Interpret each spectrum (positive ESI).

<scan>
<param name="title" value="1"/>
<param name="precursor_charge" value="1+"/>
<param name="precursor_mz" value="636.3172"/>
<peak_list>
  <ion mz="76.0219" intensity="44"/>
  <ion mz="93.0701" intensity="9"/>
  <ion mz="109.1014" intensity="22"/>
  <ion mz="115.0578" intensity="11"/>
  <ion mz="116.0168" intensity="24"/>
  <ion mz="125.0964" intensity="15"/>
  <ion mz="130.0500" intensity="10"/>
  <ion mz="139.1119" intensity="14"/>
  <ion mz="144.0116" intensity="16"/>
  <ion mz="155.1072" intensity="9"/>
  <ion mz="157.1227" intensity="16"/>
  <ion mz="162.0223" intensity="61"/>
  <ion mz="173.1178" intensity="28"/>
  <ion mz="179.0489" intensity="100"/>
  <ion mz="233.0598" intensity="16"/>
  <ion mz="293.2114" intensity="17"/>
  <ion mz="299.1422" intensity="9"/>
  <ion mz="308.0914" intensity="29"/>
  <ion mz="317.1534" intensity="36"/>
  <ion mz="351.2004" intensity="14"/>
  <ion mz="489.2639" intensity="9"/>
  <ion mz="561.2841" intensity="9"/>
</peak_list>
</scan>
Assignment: Likely formula C28H49N3O11S ([M+H]+, ion C28H50N3O11S+). Class: Carboxylic acids and derivatives. Confidence 0.76. RT = 578 s

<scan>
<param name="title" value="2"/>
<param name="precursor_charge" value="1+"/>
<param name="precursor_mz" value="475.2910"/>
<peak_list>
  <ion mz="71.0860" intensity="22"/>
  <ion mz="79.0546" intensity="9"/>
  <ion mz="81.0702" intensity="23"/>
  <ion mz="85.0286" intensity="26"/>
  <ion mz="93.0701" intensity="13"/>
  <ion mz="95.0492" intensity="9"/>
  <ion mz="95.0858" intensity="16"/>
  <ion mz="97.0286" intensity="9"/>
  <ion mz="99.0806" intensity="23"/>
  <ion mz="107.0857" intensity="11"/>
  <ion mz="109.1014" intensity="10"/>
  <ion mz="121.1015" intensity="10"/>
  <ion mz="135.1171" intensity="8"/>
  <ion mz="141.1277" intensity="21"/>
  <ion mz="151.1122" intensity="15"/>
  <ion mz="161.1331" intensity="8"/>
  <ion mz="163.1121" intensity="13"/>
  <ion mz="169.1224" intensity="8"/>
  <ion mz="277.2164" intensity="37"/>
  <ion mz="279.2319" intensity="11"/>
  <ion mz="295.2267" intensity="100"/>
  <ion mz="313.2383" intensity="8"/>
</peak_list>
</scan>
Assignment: Mass differences fit C6H12O6 to 295.2267. Best ion formula, uncertain: C24H43O9+. Confidence 0.76. RT = 580 s

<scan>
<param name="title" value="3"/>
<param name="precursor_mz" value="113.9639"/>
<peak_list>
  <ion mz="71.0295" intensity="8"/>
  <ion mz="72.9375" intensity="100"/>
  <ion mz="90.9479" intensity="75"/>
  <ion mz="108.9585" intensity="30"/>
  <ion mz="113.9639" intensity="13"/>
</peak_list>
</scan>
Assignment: Likely iron adduct ion: FeC2H4NO+. Confidence 0.97. RT = 581 s

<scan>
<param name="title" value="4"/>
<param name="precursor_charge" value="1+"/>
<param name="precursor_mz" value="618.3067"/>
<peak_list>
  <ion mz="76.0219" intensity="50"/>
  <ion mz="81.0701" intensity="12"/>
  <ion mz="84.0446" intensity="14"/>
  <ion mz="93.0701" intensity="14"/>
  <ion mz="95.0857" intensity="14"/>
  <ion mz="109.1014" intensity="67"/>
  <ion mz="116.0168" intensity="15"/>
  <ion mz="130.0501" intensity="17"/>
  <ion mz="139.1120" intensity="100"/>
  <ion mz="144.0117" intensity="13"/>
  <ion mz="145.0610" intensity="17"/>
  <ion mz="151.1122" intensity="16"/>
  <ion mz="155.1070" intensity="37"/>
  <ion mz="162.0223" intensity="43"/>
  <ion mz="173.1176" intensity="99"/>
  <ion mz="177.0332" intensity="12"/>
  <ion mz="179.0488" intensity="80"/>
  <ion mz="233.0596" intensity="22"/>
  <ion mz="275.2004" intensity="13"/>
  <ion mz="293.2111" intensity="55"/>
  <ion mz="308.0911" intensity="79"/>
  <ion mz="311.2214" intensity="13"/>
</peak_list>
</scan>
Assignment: Likely formula C28H47N3O10S ([M+H]+, ion C28H48N3O10S+). Class: Carboxylic acids and derivatives. Confidence 0.71. RT = 582 s

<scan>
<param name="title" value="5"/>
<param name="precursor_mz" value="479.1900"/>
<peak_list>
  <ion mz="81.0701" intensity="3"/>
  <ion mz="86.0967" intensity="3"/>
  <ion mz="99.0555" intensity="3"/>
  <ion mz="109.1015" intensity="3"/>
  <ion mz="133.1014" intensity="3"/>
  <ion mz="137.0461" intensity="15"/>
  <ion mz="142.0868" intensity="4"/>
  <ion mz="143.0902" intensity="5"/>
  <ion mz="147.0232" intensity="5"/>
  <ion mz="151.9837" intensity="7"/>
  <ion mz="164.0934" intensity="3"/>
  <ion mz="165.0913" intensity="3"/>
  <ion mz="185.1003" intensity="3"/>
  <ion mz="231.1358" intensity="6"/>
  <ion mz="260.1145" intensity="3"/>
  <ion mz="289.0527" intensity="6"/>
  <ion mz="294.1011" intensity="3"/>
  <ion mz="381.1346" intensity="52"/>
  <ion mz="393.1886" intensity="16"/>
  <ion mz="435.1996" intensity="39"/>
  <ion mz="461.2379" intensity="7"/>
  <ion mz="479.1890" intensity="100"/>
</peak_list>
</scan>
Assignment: Mass differences fit CO2 to 435.1996, C3H2O3 to 393.1886. Likely formula C22H32O10 ([M+Na]+, ion C22H32NaO10+). RT = 583 s

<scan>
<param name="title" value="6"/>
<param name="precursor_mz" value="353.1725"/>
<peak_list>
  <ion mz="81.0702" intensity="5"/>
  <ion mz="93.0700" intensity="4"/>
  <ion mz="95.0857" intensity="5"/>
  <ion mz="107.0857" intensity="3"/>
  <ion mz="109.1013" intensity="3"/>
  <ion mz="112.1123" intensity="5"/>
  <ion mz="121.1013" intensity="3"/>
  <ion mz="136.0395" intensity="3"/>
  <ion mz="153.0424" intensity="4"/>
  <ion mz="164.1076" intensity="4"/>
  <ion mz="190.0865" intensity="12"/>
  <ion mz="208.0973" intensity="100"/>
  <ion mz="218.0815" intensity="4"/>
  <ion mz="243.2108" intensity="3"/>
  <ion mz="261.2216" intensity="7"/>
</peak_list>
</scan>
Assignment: Small ions: 112.1123 C7H14N+, 95.0857 C7H11+. No confident formula. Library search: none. RT = 586 s

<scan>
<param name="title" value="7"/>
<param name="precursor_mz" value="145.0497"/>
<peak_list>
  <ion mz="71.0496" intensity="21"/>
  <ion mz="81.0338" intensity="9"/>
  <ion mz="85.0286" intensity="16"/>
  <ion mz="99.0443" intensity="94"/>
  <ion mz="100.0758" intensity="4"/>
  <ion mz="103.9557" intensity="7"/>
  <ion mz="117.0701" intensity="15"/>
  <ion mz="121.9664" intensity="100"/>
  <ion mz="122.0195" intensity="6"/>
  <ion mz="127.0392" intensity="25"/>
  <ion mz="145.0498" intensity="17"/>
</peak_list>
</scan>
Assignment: Mass differences fit H2O to 127.0392, CH2O2 to 99.0443, C2H4O2 to 85.0286, C2H2O3 to 71.0496. Composition C6H9O4+; not identified further. Confidence 1.00. RT = 587 s

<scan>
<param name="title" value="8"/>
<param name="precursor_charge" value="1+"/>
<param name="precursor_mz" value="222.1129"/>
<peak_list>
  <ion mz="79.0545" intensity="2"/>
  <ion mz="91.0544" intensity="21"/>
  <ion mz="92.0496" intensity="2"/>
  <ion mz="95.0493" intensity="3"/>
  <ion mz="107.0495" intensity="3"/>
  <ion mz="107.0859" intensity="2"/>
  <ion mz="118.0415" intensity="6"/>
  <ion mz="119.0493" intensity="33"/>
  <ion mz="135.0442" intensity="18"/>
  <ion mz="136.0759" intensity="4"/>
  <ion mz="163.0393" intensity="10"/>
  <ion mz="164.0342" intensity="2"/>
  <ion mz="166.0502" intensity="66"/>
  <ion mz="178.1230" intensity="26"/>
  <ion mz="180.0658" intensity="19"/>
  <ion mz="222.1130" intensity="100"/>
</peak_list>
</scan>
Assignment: Mass differences fit C3H6 to 180.0658, CO2 to 178.1230, C4H8 to 166.0502, C3H9N to 163.0393. Likely formula C12H15NO3 ([M+H]+, ion C12H16NO3+). Confidence 0.78. RT = 590 s

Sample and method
Organism: Solanum lycopersicum
MS platform: Q Exactive
Study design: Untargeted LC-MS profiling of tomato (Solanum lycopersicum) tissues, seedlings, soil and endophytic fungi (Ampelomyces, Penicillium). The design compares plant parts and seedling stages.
Material: Locular Tissue
Extract: methanol-water (1:1)
Method: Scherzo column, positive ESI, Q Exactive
Dataset: Tomato Endophyte Positive Mode
